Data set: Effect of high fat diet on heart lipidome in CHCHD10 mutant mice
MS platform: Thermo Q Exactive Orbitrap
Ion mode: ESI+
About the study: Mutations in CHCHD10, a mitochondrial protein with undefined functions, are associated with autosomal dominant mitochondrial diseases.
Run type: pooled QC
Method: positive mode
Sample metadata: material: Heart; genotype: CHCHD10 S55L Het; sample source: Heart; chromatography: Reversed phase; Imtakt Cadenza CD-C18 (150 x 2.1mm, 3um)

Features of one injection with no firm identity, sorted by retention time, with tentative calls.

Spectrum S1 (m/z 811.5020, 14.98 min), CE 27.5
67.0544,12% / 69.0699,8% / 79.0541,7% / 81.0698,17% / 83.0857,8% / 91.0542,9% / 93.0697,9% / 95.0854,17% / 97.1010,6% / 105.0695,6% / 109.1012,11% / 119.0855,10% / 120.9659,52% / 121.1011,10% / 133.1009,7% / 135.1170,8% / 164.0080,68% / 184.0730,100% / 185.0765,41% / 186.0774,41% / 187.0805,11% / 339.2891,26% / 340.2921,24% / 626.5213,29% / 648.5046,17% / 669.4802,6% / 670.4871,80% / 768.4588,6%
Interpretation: Small ions: 135.1170 C10H15+, 133.1009 C10H13+, 121.1011 C9H13+, 119.0855 C9H11+, 109.1012 C8H13+, 105.0695 C8H9+, 97.1010 C7H13+, 95.0854 C7H11+, 93.0697 C7H9+, 91.0542 C7H7+, 83.0857 C6H11+, 81.0698 C6H9+, 79.0541 C6H7+, 69.0699 C5H9+, 67.0544 C5H7+. No confident formula. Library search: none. The spectrum may be mixed.

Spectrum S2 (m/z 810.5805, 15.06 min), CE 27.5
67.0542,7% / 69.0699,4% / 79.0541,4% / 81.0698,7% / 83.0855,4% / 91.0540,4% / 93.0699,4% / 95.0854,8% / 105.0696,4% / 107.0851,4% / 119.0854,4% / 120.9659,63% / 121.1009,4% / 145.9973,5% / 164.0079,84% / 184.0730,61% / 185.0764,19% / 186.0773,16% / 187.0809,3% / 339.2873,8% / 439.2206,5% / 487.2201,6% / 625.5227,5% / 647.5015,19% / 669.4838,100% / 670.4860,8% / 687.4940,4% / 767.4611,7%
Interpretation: Small ions: 95.0854 C7H11+, 81.0698 C6H9+, 67.0542 C5H7+. No confident formula. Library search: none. The spectrum may be mixed.

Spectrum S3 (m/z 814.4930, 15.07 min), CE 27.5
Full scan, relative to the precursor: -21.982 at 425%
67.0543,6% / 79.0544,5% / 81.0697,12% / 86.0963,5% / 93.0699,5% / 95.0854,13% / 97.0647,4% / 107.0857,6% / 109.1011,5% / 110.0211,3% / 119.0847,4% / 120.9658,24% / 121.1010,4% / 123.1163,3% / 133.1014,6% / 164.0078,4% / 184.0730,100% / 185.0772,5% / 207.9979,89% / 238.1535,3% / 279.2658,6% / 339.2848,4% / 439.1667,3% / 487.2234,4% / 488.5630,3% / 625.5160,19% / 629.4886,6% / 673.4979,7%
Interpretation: Small ions: 133.1014 C10H13+, 109.1011 C8H13+, 107.0857 C8H11+, 95.0854 C7H11+, 93.0699 C7H9+, 81.0697 C6H9+, 67.0543 C5H7+. No confident formula. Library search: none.

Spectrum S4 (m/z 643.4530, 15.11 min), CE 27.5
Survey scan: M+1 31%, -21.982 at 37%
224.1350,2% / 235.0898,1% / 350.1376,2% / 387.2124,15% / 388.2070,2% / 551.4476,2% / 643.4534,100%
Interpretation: Ion C37H64NaO7+, likely [M+Na]+ of C37H64O7; structure open. Another ion of the same compound would help confirm this.
Fragment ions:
  643.4534: C37H64NaO7+ precursor
  387.2124: C21H32NaO5+

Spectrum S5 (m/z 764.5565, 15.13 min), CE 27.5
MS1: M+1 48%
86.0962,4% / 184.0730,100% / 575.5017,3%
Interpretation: Ion C44H79NO7P+, likely [M+H]+ of C44H78NO7P; structure open.

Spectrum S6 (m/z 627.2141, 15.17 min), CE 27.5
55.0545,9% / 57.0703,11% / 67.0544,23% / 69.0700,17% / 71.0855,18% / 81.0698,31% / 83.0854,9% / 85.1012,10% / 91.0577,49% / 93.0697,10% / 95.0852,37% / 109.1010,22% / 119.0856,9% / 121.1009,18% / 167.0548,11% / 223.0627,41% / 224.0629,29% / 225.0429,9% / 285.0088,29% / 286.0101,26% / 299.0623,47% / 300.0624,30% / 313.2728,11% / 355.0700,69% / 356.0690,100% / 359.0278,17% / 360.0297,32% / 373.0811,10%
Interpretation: Small ions: 121.1009 C9H13+, 119.0856 C9H11+, 109.1010 C8H13+, 95.0852 C7H11+, 93.0697 C7H9+, 85.1012 C6H13+, 83.0854 C6H11+, 81.0698 C6H9+, 71.0855 C5H11+, 69.0700 C5H9+, 67.0544 C5H7+, 57.0703 C4H9+, 55.0545 C4H7+. No confident formula. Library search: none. The spectrum may be mixed.

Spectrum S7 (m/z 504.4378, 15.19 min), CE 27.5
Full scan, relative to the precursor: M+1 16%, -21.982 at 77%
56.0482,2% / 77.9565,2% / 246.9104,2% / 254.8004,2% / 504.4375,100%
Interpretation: The ion is C30H59NNaO3+. Another ion of the same compound would help confirm this.

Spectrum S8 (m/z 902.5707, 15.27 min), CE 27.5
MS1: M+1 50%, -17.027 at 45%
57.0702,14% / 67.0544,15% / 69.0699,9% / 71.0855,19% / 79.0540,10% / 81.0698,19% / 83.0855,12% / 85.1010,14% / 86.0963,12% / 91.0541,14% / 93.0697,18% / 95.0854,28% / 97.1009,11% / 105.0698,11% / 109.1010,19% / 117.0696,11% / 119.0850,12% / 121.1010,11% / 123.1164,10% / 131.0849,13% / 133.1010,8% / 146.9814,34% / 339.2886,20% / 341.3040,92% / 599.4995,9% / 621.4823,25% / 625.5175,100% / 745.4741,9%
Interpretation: Ion C47H85NO13P+, likely [M+NH4]+ of C47H81O13P; structure open. Class: Glycerophospholipids. A better scan would help confirm this.
Fragment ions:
  621.4823: C34H70O7P+
  341.3040: C21H41O3+
  339.2886: C21H39O3+
  133.1010: C10H13+
  131.0849: C10H11+
  123.1164: C9H15+
  121.1010: C9H13+
  119.0850: C9H11+
  117.0696: C9H9+
  109.1010: C8H13+
  105.0698: C8H9+
  97.1009: C7H13+
  95.0854: C7H11+
  93.0697: C7H9+
  91.0541: C7H7+
  85.1010: C6H13+
  83.0855: C6H11+
  81.0698: C6H9+
  79.0540: C6H7+
  71.0855: C5H11+
  69.0699: C5H9+
  67.0544: C5H7+
  57.0702: C4H9+
